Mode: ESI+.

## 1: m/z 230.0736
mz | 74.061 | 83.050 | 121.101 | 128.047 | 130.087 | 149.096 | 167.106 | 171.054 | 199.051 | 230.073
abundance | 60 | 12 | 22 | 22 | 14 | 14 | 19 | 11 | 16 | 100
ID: Low-mass fragments fit 74.061 C3H8NO+. RT = 109 s

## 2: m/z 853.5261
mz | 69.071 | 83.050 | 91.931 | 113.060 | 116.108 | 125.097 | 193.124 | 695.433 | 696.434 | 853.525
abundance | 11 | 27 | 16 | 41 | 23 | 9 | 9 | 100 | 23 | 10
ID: Low-mass fragments fit 69.071 C5H9+. RT = 113 s

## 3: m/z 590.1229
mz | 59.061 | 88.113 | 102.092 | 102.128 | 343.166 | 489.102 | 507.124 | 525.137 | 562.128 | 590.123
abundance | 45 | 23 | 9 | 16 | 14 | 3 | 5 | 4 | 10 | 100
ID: Neutral losses: CO to 562.128. Low-mass fragments fit 102.128 C6H16N+, 88.113 C5H14N+, 59.061 C2H7N2+. RT = 114 s

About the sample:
Organism or sample type: Homo sapiens
MS platform: Q-Exactive
Study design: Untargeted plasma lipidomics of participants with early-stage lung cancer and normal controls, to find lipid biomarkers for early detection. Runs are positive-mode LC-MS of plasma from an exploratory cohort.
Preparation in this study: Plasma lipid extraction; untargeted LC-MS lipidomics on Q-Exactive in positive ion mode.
Material: plasma
Method: positive mode LC-MS, Q-Exactive
Clinical group: early-stage lung cancer
Title: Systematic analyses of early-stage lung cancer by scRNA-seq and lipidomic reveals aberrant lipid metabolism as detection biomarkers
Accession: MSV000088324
